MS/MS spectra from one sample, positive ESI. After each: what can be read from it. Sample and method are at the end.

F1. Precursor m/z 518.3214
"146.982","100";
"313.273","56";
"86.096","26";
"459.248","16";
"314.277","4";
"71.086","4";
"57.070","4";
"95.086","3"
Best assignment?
Precursor loses C3H9N to 459.248. Peaks explained: 459.248 C21H41NaO7P+, 313.273 C19H37O3+, 146.982 C2H5NaO4P+, 86.096 C5H12N+. Probably LPC 16:0, C24H50NO7P, as [M+Na]+. Confidence 0.71. Retention 6.8 min.

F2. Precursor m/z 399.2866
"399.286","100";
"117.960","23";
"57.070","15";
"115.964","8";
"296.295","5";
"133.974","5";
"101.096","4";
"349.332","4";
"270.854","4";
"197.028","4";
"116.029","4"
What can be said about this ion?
Low-mass fragments fit 101.096 C6H13O+, 57.070 C4H9+. Retention 7.5 min.

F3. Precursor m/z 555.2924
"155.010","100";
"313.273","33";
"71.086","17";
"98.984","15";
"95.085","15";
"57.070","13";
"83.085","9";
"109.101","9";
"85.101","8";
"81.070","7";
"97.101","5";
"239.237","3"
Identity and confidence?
Peaks explained: 313.273 C19H37O3+, 155.010 C3H8O5P+. Probably LPI 16:0, C25H49O12P, as [M+H-H2O]+. Confidence 0.82. Retention 7.4 min.

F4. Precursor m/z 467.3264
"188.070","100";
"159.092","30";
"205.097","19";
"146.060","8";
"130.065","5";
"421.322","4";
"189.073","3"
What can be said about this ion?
Assigned ions: 205.097 C11H13N2O2+, 188.070 C11H10NO2+, 159.092 C10H11N2+. A weak lead: FA 18:2 amide of tryptophan, C29H42N2O3, [M+H]+. Confidence 0.70. Retention 8.2 min.

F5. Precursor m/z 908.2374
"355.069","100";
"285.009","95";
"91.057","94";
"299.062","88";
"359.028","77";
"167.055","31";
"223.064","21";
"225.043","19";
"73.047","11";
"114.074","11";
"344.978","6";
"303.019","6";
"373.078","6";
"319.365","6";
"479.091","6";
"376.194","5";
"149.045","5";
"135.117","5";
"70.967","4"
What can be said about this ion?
Reads as siloxane background ion. Confidence 0.95. Retention 10.5 min.

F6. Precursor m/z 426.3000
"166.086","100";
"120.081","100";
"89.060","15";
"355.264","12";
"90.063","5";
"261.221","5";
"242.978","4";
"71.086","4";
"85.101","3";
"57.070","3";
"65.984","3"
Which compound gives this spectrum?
Fragments: 355.264 C24H35O2+, 261.221 C18H29O+, 166.086 C9H12NO2+, 120.081 C8H10N+. Ion C27H40NO3+, likely [M+H]+ of C27H39NO3; structure open. Likely class: Carboxylic acids and derivatives. Confidence 0.95. Retention 8.1 min.

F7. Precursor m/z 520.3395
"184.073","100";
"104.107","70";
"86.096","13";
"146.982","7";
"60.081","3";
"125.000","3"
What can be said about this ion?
Main product ions: 184.073 C5H15NO4P+, 104.107 C5H14NO+, 86.096 C5H12N+. A weak lead: LPC 18:2, C26H50NO7P, [M+H]+. Confidence 0.60. Retention 6.8 min.

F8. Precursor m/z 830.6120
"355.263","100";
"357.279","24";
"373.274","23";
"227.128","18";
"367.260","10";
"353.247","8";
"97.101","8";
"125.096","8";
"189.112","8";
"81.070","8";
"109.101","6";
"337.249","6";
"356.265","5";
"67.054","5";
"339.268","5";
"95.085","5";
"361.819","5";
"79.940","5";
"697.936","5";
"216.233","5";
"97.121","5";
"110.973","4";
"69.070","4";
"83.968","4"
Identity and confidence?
Low-mass fragments fit 125.096 C8H13O+, 97.101 C7H13+, 81.070 C6H9+. Retention 8.5 min.

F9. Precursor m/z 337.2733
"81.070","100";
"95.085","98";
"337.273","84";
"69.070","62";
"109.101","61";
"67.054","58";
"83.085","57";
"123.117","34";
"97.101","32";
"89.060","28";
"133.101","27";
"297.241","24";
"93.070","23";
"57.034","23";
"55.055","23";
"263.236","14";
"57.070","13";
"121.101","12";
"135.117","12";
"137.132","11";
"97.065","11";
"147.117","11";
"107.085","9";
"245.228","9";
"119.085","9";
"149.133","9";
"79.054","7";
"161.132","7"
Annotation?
Assigned ions: 109.101 C8H13+, 95.085 C7H11+, 81.070 C6H9+, 69.070 C5H9+. Probably MG 18:2, C21H38O4, as [M+H-H2O]+. Confidence 0.90. Retention 8.1 min.

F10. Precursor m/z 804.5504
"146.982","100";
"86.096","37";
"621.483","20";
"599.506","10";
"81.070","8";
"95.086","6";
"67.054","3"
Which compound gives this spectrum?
Peaks explained: 146.982 C2H5NaO4P+, 86.096 C5H12N+, 81.070 C6H9+. A weak lead: PC 36:4, C44H80NO8P, [M+Na]+. Confidence 0.58. Retention 8.2 min.

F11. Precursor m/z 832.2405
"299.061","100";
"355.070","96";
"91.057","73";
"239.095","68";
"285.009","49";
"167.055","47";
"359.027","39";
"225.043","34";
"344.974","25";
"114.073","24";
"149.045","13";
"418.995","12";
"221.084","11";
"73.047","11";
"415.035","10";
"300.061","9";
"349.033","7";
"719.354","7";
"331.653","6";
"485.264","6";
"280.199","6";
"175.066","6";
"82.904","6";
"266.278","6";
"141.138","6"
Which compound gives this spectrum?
Reads as siloxane background ion. Confidence 0.95. Retention 8.9 min.

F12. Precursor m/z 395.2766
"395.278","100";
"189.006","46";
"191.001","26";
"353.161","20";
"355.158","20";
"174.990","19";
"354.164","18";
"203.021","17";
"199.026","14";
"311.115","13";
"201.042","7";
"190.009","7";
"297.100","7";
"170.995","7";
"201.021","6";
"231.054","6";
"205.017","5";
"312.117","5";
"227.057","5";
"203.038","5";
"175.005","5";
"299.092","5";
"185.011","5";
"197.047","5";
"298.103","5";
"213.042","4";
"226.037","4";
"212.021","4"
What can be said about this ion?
The ion is C21H40NaO5+. Another ion of the same compound would help confirm this. Much of the strong signal is not assigned to this ion. Retention 7.6 min.

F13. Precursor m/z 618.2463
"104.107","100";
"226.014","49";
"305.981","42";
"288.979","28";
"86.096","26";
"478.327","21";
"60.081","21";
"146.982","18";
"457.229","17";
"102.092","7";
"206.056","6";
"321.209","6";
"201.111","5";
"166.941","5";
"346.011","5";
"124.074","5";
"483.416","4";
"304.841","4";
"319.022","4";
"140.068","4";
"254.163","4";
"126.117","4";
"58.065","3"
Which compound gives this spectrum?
Low-mass fragments fit 104.107 C5H14NO+, 86.096 C5H12N+, 60.081 C3H10N+. Retention 7.0 min.

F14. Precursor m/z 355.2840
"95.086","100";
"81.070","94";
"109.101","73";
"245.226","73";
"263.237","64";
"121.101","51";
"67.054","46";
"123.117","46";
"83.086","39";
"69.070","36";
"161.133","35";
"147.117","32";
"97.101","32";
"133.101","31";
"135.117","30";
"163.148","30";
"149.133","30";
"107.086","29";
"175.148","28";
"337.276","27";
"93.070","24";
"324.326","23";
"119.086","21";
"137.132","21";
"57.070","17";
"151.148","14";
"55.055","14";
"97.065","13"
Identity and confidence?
Peaks explained: 263.237 C18H31O+, 245.226 C18H29+, 121.101 C9H13+, 109.101 C8H13+, 95.086 C7H11+, 81.070 C6H9+. Ion C21H39O4+, likely [M+H]+ of C21H38O4; structure open. Confidence 0.97. Retention 7.2 min.

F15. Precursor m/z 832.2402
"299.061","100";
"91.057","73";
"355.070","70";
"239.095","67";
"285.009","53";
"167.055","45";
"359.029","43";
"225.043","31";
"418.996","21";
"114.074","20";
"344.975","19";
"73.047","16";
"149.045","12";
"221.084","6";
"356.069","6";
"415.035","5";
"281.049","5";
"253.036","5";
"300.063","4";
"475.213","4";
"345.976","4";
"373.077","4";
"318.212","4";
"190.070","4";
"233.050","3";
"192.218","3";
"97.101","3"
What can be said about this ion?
Reads as siloxane background ion. Confidence 0.95. Retention 9.7 min.

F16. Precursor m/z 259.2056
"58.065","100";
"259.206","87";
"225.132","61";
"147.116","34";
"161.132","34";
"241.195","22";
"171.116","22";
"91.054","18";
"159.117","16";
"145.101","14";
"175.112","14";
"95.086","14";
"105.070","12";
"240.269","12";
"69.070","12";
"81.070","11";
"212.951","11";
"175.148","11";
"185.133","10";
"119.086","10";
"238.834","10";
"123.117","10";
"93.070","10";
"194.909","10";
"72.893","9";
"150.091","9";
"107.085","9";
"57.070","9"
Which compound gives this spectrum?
Precursor loses H2O to 241.195. Peaks explained: 241.195 C18H25+, 171.116 C13H15+, 161.132 C12H17+, 147.116 C11H15+. The ion is C18H27O+. Confidence 0.93. Retention 7.3 min.

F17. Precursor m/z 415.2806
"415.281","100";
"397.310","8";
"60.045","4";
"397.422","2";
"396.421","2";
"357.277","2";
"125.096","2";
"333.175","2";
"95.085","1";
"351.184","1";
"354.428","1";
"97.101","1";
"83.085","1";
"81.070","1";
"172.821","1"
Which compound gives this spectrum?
Best ion formula, uncertain: C24H40NaO4+. This scan alone may not settle the call. Retention 6.7 min.

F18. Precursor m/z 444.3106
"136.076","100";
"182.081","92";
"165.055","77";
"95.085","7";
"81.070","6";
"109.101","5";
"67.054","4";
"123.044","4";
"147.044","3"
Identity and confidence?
A weak lead: FA 18:2 amide of tyrosine, C27H41NO4, [M+H]+. Confidence 0.60. Retention 7.7 min.

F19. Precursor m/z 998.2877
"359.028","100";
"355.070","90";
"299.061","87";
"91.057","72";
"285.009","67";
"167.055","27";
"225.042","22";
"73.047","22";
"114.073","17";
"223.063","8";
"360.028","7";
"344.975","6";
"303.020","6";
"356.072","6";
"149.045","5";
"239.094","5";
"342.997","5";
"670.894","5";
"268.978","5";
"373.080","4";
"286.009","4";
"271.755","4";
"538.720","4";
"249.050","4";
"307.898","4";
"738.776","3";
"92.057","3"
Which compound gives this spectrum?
Reads as siloxane background ion. Confidence 0.95. Retention 11.1 min.

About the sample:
Organism listed for the study: Mammalia
Mass spectrometer: Q Exactive
Preparation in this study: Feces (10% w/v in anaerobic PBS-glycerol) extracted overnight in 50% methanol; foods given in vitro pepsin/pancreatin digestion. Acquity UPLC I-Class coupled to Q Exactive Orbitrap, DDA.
Extract: 50% methanol
Material: in vitro digested food
Method: LC-MS/MS, Q Exactive, DDA
Data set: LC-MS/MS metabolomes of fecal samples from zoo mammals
